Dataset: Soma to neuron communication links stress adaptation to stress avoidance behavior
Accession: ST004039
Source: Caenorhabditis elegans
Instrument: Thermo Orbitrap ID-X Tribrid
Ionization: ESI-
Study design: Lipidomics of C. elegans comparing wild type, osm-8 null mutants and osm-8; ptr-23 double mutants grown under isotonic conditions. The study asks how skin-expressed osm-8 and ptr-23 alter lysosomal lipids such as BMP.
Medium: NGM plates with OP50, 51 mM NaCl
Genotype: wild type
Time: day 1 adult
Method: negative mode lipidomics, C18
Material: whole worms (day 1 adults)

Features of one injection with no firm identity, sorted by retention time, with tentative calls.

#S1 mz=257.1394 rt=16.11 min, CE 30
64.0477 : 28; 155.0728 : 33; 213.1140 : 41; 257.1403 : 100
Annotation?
Ion formula probably C13H21O5-. The spectrum may be mixed.

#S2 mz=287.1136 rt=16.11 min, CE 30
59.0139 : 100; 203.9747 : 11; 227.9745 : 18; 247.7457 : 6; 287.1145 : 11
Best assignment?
Ion formula probably C13H19O7-. The spectrum may be mixed.
Peaks:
  287.1145 = C13H19O7- precursor
  59.0139 = C2H3O2-

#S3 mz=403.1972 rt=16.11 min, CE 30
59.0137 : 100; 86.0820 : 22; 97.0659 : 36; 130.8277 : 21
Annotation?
Ion formula probably C19H31O9-. The spectrum may be mixed.
Peaks:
  97.0659 = C6H9O-
  59.0137 = C2H3O2-

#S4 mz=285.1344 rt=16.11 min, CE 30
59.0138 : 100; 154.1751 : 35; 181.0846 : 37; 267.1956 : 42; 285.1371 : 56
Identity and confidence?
Ion formula probably C14H21O6-. This scan alone may not settle the call. The spectrum may be mixed.

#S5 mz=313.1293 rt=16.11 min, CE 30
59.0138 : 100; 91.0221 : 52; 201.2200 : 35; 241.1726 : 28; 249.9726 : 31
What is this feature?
The ion is C15H21O7-. This ion alone may not settle the call. The spectrum may be mixed.

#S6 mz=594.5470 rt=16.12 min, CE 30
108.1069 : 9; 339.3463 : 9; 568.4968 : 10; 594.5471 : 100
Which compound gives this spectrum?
The ion is C37H72NO4-. This scan alone may not settle the call.

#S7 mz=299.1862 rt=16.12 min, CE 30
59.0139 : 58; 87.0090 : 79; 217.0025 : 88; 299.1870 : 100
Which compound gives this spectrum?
The ion is C16H27O5-. This scan alone may not settle the call. The spectrum may be mixed.
Peaks:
  299.1870 = C16H27O5- precursor
  87.0090 = C3H3O3-
  59.0139 = C2H3O2-

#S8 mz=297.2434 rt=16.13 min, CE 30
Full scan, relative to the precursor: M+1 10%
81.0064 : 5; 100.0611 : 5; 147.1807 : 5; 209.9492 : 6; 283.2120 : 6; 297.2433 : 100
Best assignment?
Ion formula probably C18H33O3-. This scan alone may not settle the call.

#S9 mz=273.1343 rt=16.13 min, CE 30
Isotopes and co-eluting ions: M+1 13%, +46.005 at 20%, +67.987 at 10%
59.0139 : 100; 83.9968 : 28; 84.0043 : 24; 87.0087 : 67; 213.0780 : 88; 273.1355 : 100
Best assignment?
Ion formula probably C13H21O6-.
Peaks:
  273.1355 = C13H21O6- precursor
  87.0087 = C3H3O3- (loss of C10H18O3)
  59.0139 = C2H3O2-

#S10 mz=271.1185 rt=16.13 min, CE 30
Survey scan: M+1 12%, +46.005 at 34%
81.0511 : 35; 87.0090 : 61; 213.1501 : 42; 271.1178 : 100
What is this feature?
Ion formula probably C13H19O6-.

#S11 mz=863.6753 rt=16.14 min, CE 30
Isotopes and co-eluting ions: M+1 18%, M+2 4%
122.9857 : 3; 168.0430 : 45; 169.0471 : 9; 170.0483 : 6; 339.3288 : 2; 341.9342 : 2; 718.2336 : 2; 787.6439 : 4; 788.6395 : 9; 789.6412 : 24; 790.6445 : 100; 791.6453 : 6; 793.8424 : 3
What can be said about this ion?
Ion formula probably C47H94N2O9P-. The selected precursor is its M+2 isotope peak.

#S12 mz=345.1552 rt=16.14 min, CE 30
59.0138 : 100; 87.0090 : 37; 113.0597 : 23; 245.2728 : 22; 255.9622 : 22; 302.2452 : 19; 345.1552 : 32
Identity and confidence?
Unknown. The spectrum may be mixed.

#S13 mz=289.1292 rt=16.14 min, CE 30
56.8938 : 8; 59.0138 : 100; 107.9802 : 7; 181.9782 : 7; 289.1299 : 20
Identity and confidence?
Ion formula probably C13H21O7-. The spectrum may be mixed.
Peaks:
  289.1299 = C13H21O7- precursor
  59.0138 = C2H3O2-

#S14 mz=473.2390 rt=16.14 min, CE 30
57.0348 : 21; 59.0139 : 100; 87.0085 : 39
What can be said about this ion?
Ion formula probably C23H37O10-. This ion alone may not settle the call. The spectrum may be mixed.
Peaks:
  87.0085 = C3H3O3-
  59.0139 = C2H3O2-
  57.0348 = C3H5O-

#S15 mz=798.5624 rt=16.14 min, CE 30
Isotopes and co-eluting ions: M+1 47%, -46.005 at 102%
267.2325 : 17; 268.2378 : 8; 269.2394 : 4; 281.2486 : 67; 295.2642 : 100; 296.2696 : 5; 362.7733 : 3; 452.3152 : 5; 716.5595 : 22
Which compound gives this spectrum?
Ion formula probably C44H81NO9P-. This ion alone may not settle the call.
Peaks:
  716.5595 = C40H79NO7P- (loss of C4H2O2)
  452.3152 = C22H47NO6P-
  295.2642 = C19H35O2-
  281.2486 = C18H33O2-
  267.2325 = C17H31O2-

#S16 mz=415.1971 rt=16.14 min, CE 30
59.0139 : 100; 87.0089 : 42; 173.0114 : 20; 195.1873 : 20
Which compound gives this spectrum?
Ion formula probably C20H31O9-. The spectrum may be mixed.
Peaks:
  87.0089 = C3H3O3-
  59.0139 = C2H3O2-

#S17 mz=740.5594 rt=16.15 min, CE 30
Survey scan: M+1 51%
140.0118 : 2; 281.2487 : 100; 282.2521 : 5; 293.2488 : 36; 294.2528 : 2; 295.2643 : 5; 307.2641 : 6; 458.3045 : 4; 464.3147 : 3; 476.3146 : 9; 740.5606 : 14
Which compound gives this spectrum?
Ion formula probably C42H79NO7P-.
Peaks:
  740.5606 = C42H79NO7P- precursor
  476.3146 = C24H47NO6P-
  307.2641 = C20H35O2-
  295.2643 = C19H35O2-
  293.2488 = C19H33O2-
  281.2487 = C18H33O2-

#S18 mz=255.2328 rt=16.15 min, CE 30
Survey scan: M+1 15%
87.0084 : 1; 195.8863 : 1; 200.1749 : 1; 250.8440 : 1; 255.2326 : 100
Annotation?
Ion formula probably C16H31O2-. This scan alone may not settle the call.

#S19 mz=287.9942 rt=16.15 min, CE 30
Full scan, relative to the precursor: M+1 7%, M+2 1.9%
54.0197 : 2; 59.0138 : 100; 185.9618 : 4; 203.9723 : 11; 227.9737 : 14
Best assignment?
Precursor loses C2H4O2 to 227.9737. Formula candidates: C8H8N3O5P2- 0.39.

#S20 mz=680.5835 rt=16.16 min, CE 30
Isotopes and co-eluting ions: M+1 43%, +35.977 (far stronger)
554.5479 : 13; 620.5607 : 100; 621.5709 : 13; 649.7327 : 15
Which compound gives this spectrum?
Tentatively the lipid Cer 39:2;O3 (C39H75NO4, [M+CH3COO]-).
Peaks:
  620.5607 = C39H74NO4- (loss of C2H4O2)

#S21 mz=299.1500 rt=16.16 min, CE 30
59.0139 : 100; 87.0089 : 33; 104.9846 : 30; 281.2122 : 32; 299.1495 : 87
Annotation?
The ion is C15H23O6-. This scan alone may not settle the call. The spectrum may be mixed.
Peaks:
  299.1495 = C15H23O6- precursor
  87.0089 = C3H3O3-
  59.0139 = C2H3O2-

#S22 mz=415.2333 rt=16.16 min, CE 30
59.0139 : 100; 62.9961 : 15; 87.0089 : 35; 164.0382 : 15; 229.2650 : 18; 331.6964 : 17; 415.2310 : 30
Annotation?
Ion formula probably C21H35O8-. The spectrum may be mixed.
Peaks:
  415.2310 = C21H35O8- precursor
  87.0089 = C3H3O3-
  59.0139 = C2H3O2-
